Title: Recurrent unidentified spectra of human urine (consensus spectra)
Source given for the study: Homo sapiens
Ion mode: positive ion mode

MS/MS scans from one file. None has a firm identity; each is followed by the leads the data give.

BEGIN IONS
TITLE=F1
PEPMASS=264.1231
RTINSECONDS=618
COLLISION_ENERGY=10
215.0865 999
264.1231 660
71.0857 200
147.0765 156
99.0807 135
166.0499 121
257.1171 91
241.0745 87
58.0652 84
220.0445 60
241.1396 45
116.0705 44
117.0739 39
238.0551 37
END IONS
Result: Small ions: 99.0807 C6H11O+, 71.0857 C5H11+, 58.0652 C3H8N+.

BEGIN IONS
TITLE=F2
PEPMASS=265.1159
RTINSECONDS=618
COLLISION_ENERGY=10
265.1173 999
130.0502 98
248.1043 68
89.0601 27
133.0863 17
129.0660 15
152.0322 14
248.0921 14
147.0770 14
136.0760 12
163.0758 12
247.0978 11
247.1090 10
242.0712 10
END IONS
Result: Small ions: 147.0770 C5H11N2O3+, 136.0760 C8H10NO+, 133.0863 C6H13O3+, 130.0502 C5H8NO3+, 129.0660 C5H9N2O2+, 89.0601 C4H9O2+.

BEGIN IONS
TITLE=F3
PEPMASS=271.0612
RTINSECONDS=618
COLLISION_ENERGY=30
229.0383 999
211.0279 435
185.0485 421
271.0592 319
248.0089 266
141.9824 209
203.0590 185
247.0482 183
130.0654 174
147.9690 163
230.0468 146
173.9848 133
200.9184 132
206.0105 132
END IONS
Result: Unknown.

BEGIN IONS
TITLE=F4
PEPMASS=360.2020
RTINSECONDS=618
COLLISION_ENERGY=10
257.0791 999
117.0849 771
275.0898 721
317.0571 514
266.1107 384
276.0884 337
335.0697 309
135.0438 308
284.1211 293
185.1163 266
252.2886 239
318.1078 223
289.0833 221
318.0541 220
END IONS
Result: The ion is C17H30NO7+. This scan alone may not settle the call. Much of the strong signal is not assigned to this ion.

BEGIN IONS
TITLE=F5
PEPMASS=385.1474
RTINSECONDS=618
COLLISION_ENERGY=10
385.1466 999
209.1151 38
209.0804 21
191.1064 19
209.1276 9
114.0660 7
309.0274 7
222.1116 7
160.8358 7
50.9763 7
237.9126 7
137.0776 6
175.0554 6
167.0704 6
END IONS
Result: Ion formula probably C16H26NaO9+. Confidence 0.69.
Annotated peaks: 167.0704 = C9H11O3+ | 191.1064 = C12H15O2+ loss of C4H11NaO7 | 209.0804 = C11H13O4+ loss of C5H13NaO5 | 209.1151 = C10H18NaO3+ loss of C6H8O6 | 385.1466 = C16H26NaO9+ precursor

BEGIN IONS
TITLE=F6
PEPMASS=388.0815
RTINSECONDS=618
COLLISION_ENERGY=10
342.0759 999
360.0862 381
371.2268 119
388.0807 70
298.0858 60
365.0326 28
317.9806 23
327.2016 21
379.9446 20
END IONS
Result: Candidate ion formulas, none certain: C14H18N3O8S+, score 0.65; C22H14NO6+, score 0.35. The first would be C14H17N3O8S as [M+H]+. If C14H18N3O8S+: fragment formulas: 360.0862 C13H18N3O7S+, 342.0759 C13H16N3O6S+, 298.0858 C12H16N3O4S+. Neutral losses: CO to 360.0862, CH2O2 to 342.0759.

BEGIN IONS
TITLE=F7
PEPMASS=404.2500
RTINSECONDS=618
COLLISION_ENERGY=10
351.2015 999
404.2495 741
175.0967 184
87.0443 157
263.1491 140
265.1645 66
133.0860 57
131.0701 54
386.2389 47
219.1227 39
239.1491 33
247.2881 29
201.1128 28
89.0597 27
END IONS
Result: Small ions: 133.0860 C6H13O3+, 131.0701 C6H11O3+, 87.0443 C4H7O2+.

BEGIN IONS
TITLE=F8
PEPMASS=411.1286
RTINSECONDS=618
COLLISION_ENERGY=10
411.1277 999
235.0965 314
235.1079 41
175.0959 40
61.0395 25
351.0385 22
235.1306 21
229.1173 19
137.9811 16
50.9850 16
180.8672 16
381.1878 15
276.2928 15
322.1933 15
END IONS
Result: Ion formula probably C19H23O10+. This scan alone may not settle the call. Confidence 0.86.
Annotated peaks: 175.0959 = C8H15O4+ | 235.0965 = C13H15O4+ loss of C6H8O6 | 411.1277 = C19H23O10+ precursor

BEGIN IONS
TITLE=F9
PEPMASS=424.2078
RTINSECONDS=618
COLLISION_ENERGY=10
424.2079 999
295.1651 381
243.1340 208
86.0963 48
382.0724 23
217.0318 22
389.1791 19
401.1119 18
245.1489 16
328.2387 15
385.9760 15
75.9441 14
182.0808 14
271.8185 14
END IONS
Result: Likely formula C20H29N3O7 ([M+H]+, ion C20H30N3O7+). This scan alone may not settle the call. Confidence 0.92.
Annotated peaks: 86.0963 = C5H12N+ | 243.1340 = C11H19N2O4+ loss of C9H11NO3 | 295.1651 = C15H23N2O4+ loss of C5H7NO3 | 424.2079 = C20H30N3O7+ precursor

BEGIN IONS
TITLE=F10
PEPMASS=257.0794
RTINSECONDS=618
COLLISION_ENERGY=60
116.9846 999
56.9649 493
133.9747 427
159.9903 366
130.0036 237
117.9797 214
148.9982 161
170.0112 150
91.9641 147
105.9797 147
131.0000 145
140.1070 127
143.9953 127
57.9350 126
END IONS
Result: Small ions: 140.1070 C8H14NO+.

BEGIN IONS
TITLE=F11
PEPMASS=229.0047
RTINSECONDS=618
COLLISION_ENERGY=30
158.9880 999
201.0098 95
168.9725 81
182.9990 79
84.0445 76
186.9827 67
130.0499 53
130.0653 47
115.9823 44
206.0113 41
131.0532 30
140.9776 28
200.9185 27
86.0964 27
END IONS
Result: No confident match or formula.

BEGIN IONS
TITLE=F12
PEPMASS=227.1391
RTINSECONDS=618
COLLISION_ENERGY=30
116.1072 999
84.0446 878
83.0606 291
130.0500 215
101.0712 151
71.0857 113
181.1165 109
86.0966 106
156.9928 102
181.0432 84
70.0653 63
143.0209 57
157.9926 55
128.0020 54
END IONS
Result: [M+H-H2O]+ of C11H20N2O4, probably hexanoylglutamine, CCCCCC(=O)NC(CCC(N)=O)C(=O)O. Likely class: Carboxylic acids and derivatives. Confidence 0.75.
Ranked candidates: hexanoylglutamine, CCCCCC(=O)NC(CCC(N)=O)C(=O)O as [M+H-H2O]+, p=0.75 | N-(2,6-dioxopiperidin-3-yl)hexanamide, CCCCCC(=O)NC1CCC(=O)NC1=O as [M+H]+, p=0.07 | isocaproylglutamine, CC(C)CCC(=O)NC(CCC(N)=O)C(=O)O as [M+H-H2O]+, p=0.04 | other, p=0.14
Annotated peaks: 70.0653 = C4H8N+ loss of C7H11NO3 | 71.0857 = C5H11+ (*CCCCC) | 83.0606 = C4H7N2+ loss of C7H12O3 | 84.0446 = C4H6NO+ loss of C7H13NO2 | 86.0966 = C5H12N+ loss of C6H7NO3 | 101.0712 = C4H9N2O+ loss of C7H10O2 | 116.1072 = C6H14NO+ (*NC(=O)CCCCC) | 130.0500 = C5H8NO3+ (*C(CCC(N)=O)C(=O)O)

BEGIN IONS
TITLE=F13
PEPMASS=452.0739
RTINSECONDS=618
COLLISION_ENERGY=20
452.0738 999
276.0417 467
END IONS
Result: [M+Na]+ of C16H19N3O9S; best candidate, uncertain: Cc1cc(N(C2OC(C(=O)O)C(O)C(O)C2O)S(=O)(=O)c2ccc(N)cc2)no1. This scan alone may not settle the call. Confidence 0.67.
Ranked candidates for C16H19N3O9S [M+Na]+: Cc1cc(N(C2OC(C(=O)O)C(O)C(O)C2O)S(=O)(=O)c2ccc(N)cc2)no1, p=0.67 | other, p=0.33
Annotated peaks: 276.0417 = C10H11N3NaO3S+ loss of C6H8O6 | 452.0738 = C16H19N3NaO9S+ precursor

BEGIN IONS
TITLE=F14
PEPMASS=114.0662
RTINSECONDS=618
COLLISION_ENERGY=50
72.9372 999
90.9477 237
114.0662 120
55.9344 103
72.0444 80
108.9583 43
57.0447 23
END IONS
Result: Ion formula probably C4H8N3O+. Possibly formed in the source. Much of the strong signal is not assigned to this ion.

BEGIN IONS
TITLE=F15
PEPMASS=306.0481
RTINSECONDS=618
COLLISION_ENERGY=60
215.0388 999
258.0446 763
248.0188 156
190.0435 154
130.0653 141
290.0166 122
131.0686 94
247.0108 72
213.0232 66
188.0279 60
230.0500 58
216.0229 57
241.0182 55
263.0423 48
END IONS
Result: Likely formula C12H11N5OS2 ([M+H]+, ion C12H12N5OS2+). Confidence 0.78.
Annotated peaks: 130.0653 = C9H8N+ loss of C3H4N4OS2 | 188.0279 = C9H6N3S+ loss of C3H6N2OS | 190.0435 = C9H8N3S+ loss of C3H4N2OS | 215.0388 = C10H7N4S+ loss of C2H5NOS | 216.0229 = C10H6N3OS+ loss of C2H6N2S | 230.0500 = C10H8N5S+ loss of C2H4OS | 247.0108 = C10H7N4S2+ loss of C2H5NO | 248.0188 = C10H8N4S2+• | 258.0446 = C11H8N5OS+ loss of CH4S | 263.0423 = C11H11N4S2+ loss of HNCO | 290.0166 = C11H8N5OS2+ loss of CH4

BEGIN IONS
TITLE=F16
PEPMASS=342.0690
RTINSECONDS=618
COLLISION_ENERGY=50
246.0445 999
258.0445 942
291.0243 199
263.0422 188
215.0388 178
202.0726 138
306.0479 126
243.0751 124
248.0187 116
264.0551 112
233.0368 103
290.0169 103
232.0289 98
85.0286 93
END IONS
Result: Neutral losses: 2 H2O to 306.0479. Small ions: 85.0286 C4H5O2+.

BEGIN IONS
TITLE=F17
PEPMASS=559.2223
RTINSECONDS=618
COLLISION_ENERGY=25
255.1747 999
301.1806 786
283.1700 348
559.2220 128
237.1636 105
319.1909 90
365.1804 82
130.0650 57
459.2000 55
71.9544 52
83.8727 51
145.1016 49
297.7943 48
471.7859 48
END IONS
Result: Candidate ion formulas, none certain: C22H39O16+, score 0.13. Small ions: 130.0650 C9H8N+.

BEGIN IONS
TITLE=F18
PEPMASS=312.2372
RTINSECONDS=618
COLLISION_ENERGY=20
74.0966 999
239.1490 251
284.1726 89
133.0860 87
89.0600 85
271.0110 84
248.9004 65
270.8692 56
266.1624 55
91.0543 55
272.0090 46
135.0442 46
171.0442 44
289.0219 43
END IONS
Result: Ion formula probably C14H34NO6+. Confidence 0.88.
Annotated peaks: 89.0600 = C4H9O2+ | 91.0543 = C7H7+ | 133.0860 = C6H13O3+ loss of C8H21NO3 | 239.1490 = C10H23O6+ loss of C4H11N

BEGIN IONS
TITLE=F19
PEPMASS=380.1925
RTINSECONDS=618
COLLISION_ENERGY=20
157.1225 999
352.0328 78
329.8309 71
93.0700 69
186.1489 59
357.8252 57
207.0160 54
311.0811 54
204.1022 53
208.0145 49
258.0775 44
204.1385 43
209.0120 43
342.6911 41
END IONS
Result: Ion formula probably C16H30NO9+. This ion alone may not settle the call. Confidence 0.81.
Annotated peaks: 93.0700 = C7H9+ | 157.1225 = C9H17O2+ | 186.1489 = C10H20NO2+ loss of C6H10O7 | 204.1022 = C12H14NO2+ loss of C4H16O7 | 204.1385 = C13H18NO+ loss of C3H12O8

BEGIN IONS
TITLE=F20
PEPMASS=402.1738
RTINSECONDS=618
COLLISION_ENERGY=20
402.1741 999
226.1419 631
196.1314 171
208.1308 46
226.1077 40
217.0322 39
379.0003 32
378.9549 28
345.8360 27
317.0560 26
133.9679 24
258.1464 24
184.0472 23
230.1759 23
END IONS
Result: Ion formula probably C16H29NNaO9+. Confidence 0.83.
Annotated peaks: 196.1314 = C9H19NNaO2+ | 208.1308 = C10H19NNaO2+ loss of C6H10O7 | 217.0322 = C6H10NaO7+ loss of C10H19NO2 | 226.1077 = C11H16NO4+ loss of C5H13NaO5 | 226.1419 = C10H21NNaO3+ loss of C6H8O6 | 402.1741 = C16H29NNaO9+ precursor

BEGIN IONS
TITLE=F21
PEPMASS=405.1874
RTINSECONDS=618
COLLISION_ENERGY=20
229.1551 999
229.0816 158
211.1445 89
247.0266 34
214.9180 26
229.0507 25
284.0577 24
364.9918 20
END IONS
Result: Candidate ion formulas, none certain: C17H29N2O9+, score 0.42. Neutral losses: C6H8O6 to 229.1551.

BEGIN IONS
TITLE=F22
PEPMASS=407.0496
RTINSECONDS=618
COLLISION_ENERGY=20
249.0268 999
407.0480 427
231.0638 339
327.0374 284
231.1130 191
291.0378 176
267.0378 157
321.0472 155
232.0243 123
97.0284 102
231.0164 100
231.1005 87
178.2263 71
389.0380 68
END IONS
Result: Candidate ion formulas, none certain: C10H18N4NaO8P2+, score 0.17. Neutral losses: C6H8O6 to 231.0164. Small ions: 97.0284 C5H5O2+.

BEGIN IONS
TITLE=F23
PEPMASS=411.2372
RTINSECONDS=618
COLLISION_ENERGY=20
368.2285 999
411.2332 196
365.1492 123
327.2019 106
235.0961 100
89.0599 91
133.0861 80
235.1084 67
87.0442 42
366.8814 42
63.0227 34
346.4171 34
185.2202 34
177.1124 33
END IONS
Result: Small ions: 133.0861 C6H13O3+, 89.0599 C4H9O2+.

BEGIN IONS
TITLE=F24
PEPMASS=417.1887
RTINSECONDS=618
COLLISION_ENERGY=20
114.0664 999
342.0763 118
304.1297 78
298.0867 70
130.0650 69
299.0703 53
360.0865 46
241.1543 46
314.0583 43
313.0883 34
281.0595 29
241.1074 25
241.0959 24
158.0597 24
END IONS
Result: Small ions: 130.0650 C9H8N+, 114.0664 C4H8N3O+.

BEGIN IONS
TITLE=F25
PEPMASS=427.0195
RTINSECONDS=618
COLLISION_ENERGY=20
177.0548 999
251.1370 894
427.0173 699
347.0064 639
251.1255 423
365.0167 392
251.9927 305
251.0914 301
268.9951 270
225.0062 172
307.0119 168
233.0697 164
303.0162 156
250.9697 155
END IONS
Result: Unknown.

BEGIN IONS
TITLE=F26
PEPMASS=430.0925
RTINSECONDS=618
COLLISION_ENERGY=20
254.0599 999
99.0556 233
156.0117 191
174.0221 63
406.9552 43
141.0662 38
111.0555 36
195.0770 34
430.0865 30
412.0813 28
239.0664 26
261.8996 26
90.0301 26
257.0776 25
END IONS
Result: [M+H]+ of C16H19N3O9S; best candidate, uncertain: Cc1cc(N(C2OC(C(=O)O)C(O)C(O)C2O)S(=O)(=O)c2ccc(N)cc2)no1. This scan alone may not settle the call. Confidence 0.67.
Ranked candidates for C16H19N3O9S [M+H]+: Cc1cc(N(C2OC(C(=O)O)C(O)C(O)C2O)S(=O)(=O)c2ccc(N)cc2)no1, p=0.67 | Cc1cc(N(C(=O)C2OC(O)C(O)C(O)C2O)S(=O)(=O)c2ccc(N)cc2)no1, p=0.03 | other, p=0.30
Annotated peaks: 99.0556 = C4H7N2O+ | 156.0117 = C6H6NO2S+ | 174.0221 = C6H8NO3S+ | 254.0599 = C10H12N3O3S+ loss of C6H8O6

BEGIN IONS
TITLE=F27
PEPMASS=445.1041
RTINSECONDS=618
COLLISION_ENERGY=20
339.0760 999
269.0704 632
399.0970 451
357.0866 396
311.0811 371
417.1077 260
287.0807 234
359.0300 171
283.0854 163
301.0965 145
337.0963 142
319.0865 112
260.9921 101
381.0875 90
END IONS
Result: Candidate ion formulas, none certain: C16H21N4O9S+, score 0.09.

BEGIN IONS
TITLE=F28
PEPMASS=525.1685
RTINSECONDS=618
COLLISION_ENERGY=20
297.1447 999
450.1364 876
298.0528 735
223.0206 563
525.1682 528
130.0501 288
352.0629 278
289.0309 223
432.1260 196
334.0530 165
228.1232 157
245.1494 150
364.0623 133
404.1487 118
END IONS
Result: Neutral losses: C2H5NO2 to 450.1364. Small ions: 130.0501 C5H8NO3+.

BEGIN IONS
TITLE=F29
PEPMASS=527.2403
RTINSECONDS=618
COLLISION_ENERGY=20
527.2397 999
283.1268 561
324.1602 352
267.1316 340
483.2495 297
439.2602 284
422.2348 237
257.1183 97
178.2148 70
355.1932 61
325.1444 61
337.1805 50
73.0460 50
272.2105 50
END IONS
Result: Candidate ion formulas, none certain: C28H35N2O8+, score 0.08. Neutral losses: CO2 to 483.2495, C8H13NO5 to 324.1602.
